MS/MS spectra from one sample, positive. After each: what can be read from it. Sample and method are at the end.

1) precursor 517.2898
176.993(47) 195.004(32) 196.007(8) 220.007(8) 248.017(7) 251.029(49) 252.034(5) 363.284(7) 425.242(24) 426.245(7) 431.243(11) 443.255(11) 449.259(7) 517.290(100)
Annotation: Best ion formula, uncertain: C24H47NaO8P+. Estimated probability 0.56. Retention 7.8 min.
Peak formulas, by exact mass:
  363.284 C21H40NaO3+ loss of C3H7O5P
  517.290 C24H47NaO8P+ precursor

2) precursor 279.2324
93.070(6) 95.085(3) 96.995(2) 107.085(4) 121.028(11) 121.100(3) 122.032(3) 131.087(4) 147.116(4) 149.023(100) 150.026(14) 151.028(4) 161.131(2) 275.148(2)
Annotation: Best ion formula, uncertain: C18H31O2+. May be an in-source fragment. Much of the strong signal is not assigned to this ion. Retention 7.8 min.

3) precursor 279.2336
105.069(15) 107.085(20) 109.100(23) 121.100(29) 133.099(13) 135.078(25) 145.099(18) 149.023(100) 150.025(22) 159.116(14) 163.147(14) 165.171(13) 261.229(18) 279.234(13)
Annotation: Best ion formula, uncertain: C18H31O2+. This scan alone may not settle the call. Much of the strong signal is not assigned to this ion. Retention 7.9 min.

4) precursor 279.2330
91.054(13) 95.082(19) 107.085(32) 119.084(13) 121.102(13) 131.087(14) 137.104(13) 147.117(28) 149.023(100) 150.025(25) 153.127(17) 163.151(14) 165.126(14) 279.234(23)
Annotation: Best ion formula, uncertain: C18H31O2+. Much of the strong signal is not assigned to this ion. Retention 8.0 min.

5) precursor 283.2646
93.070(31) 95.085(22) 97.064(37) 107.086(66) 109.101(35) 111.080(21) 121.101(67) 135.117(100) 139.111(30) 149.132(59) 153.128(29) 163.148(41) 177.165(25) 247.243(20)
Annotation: Best ion formula, uncertain: C18H35O2+. This scan alone may not settle the call. Estimated probability 0.89. Retention 8.1 min.
Peak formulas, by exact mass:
  93.070 C7H9+ loss of C11H26O2
  95.085 C7H11+ loss of C11H24O2
  97.064 C6H9O+ loss of C12H26O
  107.086 C8H11+ loss of C10H24O2
  109.101 C8H13+ loss of C10H22O2
  111.080 C7H11O+ loss of C11H24O
  121.101 C9H13+ loss of C9H22O2
  135.117 C10H15+ loss of C8H20O2
  139.111 C9H15O+ loss of C9H20O
  149.132 C11H17+ loss of C7H18O2
  153.128 C10H17O+ loss of C8H18O
  247.243 C18H31+ loss of 2 H2O

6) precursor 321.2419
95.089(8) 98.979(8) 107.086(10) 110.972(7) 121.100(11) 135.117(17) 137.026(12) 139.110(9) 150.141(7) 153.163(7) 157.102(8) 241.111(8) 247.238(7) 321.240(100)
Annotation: Composition C18H34NaO3+; not identified further. This ion alone may not settle the call. Retention 8.3 min.

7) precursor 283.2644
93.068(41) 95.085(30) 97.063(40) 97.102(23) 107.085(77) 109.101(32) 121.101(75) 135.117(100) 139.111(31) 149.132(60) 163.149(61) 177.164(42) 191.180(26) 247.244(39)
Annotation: Best ion formula, uncertain: C18H35O2+. This ion alone may not settle the call. Estimated probability 0.83. Retention 8.3 min.
Peak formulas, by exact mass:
  95.085 C7H11+ loss of C11H24O2
  97.063 C6H9O+ loss of C12H26O
  97.102 C7H13+ loss of C11H22O2
  107.085 C8H11+ loss of C10H24O2
  109.101 C8H13+ loss of C10H22O2
  121.101 C9H13+ loss of C9H22O2
  135.117 C10H15+ loss of C8H20O2
  139.111 C9H15O+ loss of C9H20O
  149.132 C11H17+ loss of C7H18O2

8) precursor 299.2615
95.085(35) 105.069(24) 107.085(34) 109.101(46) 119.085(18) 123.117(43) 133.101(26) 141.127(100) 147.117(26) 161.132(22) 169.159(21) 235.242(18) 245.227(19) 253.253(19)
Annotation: Small ions: 95.085 C7H11+. Retention 8.4 min.

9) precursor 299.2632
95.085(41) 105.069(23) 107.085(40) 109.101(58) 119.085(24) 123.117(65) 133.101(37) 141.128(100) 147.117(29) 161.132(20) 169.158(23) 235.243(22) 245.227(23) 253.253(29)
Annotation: Small ions: 95.085 C7H11+. Retention 8.4 min.

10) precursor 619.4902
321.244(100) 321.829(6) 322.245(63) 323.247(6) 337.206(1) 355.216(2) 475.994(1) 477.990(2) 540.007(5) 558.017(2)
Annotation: Best ion formula, uncertain: C36H68NaO6+. Estimated probability 0.82. Retention 8.4 min.
Peak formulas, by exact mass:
  321.244 C20H33O3+

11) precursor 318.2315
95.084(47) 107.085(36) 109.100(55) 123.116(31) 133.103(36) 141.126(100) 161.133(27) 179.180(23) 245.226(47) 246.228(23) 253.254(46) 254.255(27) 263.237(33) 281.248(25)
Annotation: Small ions: 107.085 C8H11+. Retention 8.5 min.

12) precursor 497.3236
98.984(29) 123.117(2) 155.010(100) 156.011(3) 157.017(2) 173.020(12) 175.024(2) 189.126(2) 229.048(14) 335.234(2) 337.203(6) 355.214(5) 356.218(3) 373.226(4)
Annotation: Tentatively the lipid LPG O-18:1 (C24H49O8P, [M+H]+). Estimated probability 0.53. Retention 8.6 min.
Peak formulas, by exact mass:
  98.984 H4O4P+
  155.010 C3H8O5P+
  173.020 C3H10O6P+

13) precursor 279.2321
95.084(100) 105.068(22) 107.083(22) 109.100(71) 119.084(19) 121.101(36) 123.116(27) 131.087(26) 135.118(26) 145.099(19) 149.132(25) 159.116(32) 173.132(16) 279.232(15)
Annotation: Composition C18H31O2+; not identified further. This scan alone may not settle the call. Estimated probability 0.98. Retention 8.9 min.
Peak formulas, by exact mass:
  95.084 C7H11+ loss of C11H20O2
  109.100 C8H13+ loss of C10H18O2
  121.101 C9H13+ loss of C9H18O2
  123.116 C9H15+ loss of C9H16O2
  131.087 C10H11+ loss of C8H20O2
  135.118 C10H15+ loss of C8H16O2
  149.132 C11H17+ loss of C7H14O2
  279.232 C18H31O2+ precursor

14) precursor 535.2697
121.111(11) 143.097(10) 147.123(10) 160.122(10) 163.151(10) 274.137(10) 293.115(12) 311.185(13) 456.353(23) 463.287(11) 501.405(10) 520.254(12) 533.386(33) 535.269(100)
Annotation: Small ions: 147.123 C5H15N4O+. Retention 9.1 min.

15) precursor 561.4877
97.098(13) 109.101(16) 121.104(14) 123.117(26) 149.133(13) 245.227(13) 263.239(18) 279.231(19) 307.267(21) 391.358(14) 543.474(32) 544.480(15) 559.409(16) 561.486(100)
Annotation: Best ion formula, uncertain: C36H65O4+. Estimated probability 0.84. Retention 9.6 min.
Peak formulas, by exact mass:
  109.101 C8H13+
  123.117 C9H15+
  149.133 C11H17+
  245.227 C18H29+
  279.231 C18H31O2+
  391.358 C26H47O2+ loss of C10H18O2
  543.474 C36H63O3+ loss of H2O
  561.486 C36H65O4+ precursor

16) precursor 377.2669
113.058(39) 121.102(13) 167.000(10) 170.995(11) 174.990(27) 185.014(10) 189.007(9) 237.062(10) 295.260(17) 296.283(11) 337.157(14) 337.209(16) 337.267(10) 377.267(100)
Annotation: Best ion formula, uncertain: C23H37O4+. This scan alone may not settle the call. Retention 9.6 min.

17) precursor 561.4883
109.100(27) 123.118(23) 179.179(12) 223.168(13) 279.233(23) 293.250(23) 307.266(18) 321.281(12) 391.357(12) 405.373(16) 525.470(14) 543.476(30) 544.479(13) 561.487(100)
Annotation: Best ion formula, uncertain: C36H65O4+. Class: Fatty Acyls. Estimated probability 0.87. Retention 9.6 min.
Peak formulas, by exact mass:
  109.100 C8H13+
  123.118 C9H15+
  179.179 C13H23+
  223.168 C14H23O2+
  279.233 C18H31O2+
  293.250 C19H33O2+
  391.357 C26H47O2+ loss of C10H18O2
  405.373 C27H49O2+ loss of C9H16O2
  525.470 C36H61O2+ loss of 2 H2O
  543.476 C36H63O3+ loss of H2O
  561.487 C36H65O4+ precursor

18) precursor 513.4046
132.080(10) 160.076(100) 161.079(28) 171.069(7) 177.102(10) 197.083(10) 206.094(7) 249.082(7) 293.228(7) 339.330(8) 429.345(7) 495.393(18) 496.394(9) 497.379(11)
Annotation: C32H53N2O3+; most likely C32H52N2O3 as [M+H]+. No structure assigned. Class: Indoles and derivatives. Estimated probability 0.76. Retention 9.8 min.
Peak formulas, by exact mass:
  132.080 C9H10N+
  160.076 C10H10NO+
  177.102 C10H13N2O+
  293.228 C22H29+
  429.345 C27H45N2O2+ loss of C5H8O
  495.393 C32H51N2O2+ loss of H2O

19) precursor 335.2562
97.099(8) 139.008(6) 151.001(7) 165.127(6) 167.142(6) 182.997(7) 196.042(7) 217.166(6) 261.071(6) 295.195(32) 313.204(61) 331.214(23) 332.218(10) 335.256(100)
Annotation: Best ion formula, uncertain: C19H36NaO3+. This ion alone may not settle the call. Much of the strong signal is not assigned to this ion. Retention 10.0 min.

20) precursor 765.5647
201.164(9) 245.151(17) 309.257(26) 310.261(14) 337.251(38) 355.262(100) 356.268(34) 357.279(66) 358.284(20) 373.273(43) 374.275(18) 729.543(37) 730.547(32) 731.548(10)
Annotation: Best ion formula, uncertain: C48H77O7+. Estimated probability 0.51. Retention 10.0 min.
Ranked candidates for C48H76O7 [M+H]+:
  CC(CCC(=O)OC1CCC2(C)C(CCC3C2CC(O)C2(C)C(C(C)CCC(=O)O)CCC32)C1)C1CCC2C3CCC4CC(O)CCC4(C)C3CC(=O)C12C (0.14)
  not listed (0.86)
Peak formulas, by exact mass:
  201.164 C15H21+
  309.257 C23H33+
  337.251 C24H33O+
  355.262 C24H35O2+
  357.279 C24H37O2+
  373.273 C24H37O3+
  729.543 C48H73O5+ loss of 2 H2O

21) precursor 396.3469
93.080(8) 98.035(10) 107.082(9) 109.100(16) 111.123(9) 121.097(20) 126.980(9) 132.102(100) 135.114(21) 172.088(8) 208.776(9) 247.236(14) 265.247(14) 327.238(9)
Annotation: Best ion formula, uncertain: C24H46NO3+. Class: Carboxylic acids and derivatives. Estimated probability 0.78. Retention 10.3 min.
Peak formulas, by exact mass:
  109.100 C8H13+
  132.102 C6H14NO2+

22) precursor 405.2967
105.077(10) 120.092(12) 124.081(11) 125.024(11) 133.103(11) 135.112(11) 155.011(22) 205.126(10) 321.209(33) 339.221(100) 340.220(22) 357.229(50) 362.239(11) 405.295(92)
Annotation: Best ion formula, uncertain: C25H41O4+. This scan alone may not settle the call. Much of the strong signal is not assigned to this ion. Retention 10.3 min.

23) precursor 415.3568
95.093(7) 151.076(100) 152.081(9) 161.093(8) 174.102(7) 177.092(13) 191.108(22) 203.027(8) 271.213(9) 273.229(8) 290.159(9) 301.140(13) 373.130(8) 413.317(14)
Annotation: Best ion formula, uncertain: C28H47O2+. Class: Prenol lipids. Estimated probability 0.80. Retention 10.5 min.
Ranked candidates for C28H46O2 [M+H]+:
  CC(C)=CCCC(C)CCCC(C)CCCC1(C)CCc2cc(O)c(C)c(C)c2O1 (0.15)
  CC(C)=CCCC(C)CCCC(C)CCCC1(C)CCc2c(C)c(O)cc(C)c2O1 (0.06)
  CC(=CCCC(C)CCCC1(C)CCc2c(C)c(O)cc(C)c2O1)CCCC(C)C (0.06)
  CC(=CCCC(C)CCCC1(C)CCc2cc(O)c(C)c(C)c2O1)CCCC(C)C (0.06)
  CC(=CCCC1(C)CCc2cc(O)c(C)c(C)c2O1)CCCC(C)CCCC(C)C (0.04)
  not listed (0.63)
Peak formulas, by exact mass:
  151.076 C9H11O2+
  177.092 C11H13O2+
  191.108 C12H15O2+

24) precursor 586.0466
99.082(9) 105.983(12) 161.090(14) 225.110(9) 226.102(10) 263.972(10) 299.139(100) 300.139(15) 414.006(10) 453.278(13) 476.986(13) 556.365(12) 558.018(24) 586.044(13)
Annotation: Neutral losses: C2H4 to 558.018. Small ions: 161.090 C6H13N2O3+. Retention 10.6 min.

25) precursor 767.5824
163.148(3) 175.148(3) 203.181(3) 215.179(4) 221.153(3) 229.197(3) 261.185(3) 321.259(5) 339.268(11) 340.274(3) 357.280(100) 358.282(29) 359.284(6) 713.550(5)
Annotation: [M+H]+ of C48H78O7; a weak lead is CC(CCC(=O)OC1CCC2(C)C(CCC3C2CC(O)C2(C)C(C(C)CCC(=O)O)CCC32)C1)C1CCC2C3CCC4CC(O)CCC4(C)C3CC(O)C12C or something close to it. Class: Steroids and steroid derivatives. Estimated probability 0.52. Retention 10.7 min.
Ranked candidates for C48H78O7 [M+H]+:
  CC(CCC(=O)OC1CCC2(C)C(C1)CC(O)C1C2CCC2(C)C(C(C)CCC(=O)O)CCC12)C1CCC2C3C(O)CC4CC(O)CCC4(C)C3CCC12C (0.12)
  CC(CCC(=O)OC1CCC2(C)C(CCC3C2CC(O)C2(C)C(C(C)CCC(=O)O)CCC32)C1)C1CCC2C3CCC4CC(O)CCC4(C)C3CC(O)C12C (0.08)
  CC(CCC(=O)O)C1CCC2C3C(O)CC4CC(OC(=O)CCC(C)C5CCC6C7CCC8CC(O)CCC8(C)C7CC(O)C56C)CCC4(C)C3CCC12C (0.03)
  CC(CCC(=O)OC1CCC2(C)C(C1)CC(O)C1C2CCC2(C)C(C(C)CCC(=O)O)CCC12)C1CCC2C3CC(O)C4CC(O)CCC4(C)C3CCC12C (0.03)
  CC(CCC(=O)OC1CC2CC(O)CCC2(C)C2CCC3(C)C(C(C)CCC(=O)O)CCC3C12)C1CCC2C3C(O)CC4CC(O)CCC4(C)C3CCC12C (0.03)
  not listed (0.71)
Peak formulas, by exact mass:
  321.259 C24H33+
  339.268 C24H35O+
  357.280 C24H37O2+
  713.550 C48H73O4+ loss of 3 H2O

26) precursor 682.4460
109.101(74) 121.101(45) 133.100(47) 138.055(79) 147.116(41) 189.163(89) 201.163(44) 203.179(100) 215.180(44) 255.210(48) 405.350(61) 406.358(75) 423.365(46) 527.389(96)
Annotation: [M+H]+ of C44H59NO5; a weak lead is 7-Epizucchini factor A, CC1(COC(=O)c2ccccc2)CCC2(C)CCC3(C)C4=C(CCC3(C)C2C1)C1(C)CCC(OC(=O)c2ccc(N)cc2)C(C)(C)C1CC4O or something close to it. Estimated probability 0.51. Retention 11.0 min.
Ranked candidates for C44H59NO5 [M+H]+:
  7-Epizucchini factor A, CC1(COC(=O)c2ccccc2)CCC2(C)CCC3(C)C4=C(CCC3(C)C2C1)C1(C)CCC(OC(=O)c2ccc(N)cc2)C(C)(C)C1CC4O (0.24)
  not listed (0.76)
Peak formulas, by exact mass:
  109.101 C8H13+
  121.101 C9H13+
  133.100 C10H13+
  138.055 C7H8NO2+
  147.116 C11H15+
  189.163 C14H21+
  201.163 C15H21+
  203.179 C15H23+
  215.180 C16H23+
  255.210 C19H27+
  405.350 C30H45+
  527.389 C37H51O2+ loss of C7H9NO3

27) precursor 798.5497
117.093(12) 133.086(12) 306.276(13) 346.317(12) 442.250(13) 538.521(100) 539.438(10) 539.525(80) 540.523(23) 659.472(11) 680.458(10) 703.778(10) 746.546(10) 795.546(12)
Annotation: Best ion formula, uncertain: C40H81NO12P+. Class: Sphingolipids. Estimated probability 0.59. Retention 11.0 min.
Peak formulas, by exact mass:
  133.086 C6H13O3+
  306.276 C20H36NO+
  538.521 C34H68NO3+
  539.438 C29H64O6P+

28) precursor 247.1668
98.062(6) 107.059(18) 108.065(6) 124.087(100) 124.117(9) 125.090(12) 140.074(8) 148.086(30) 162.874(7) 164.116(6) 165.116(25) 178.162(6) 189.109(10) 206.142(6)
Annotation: Best ion formula, uncertain: C12H19N6+. The call may need more than this one scan. Estimated probability 0.77. Retention 11.3 min.
Peak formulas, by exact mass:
  107.059 C6H7N2+ loss of C6H12N4
  124.087 C6H10N3+ loss of C6H9N3
  148.086 C8H10N3+ loss of C4H9N3

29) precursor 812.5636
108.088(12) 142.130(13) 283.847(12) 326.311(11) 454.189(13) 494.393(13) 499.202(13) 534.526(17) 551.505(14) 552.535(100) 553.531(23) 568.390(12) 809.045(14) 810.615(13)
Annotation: Best ion formula, uncertain: C41H83NO12P+. Estimated probability 0.54. Retention 11.4 min.
Peak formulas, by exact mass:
  494.393 C26H57NO5P+
  534.526 C35H68NO2+
  552.535 C35H70NO3+
  553.531 C39H69O+

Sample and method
Sample origin: Homo sapiens
MS platform: maXis
Method: organic extract, maXis
Material: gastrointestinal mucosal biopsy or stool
Dataset: Human dataset
MassIVE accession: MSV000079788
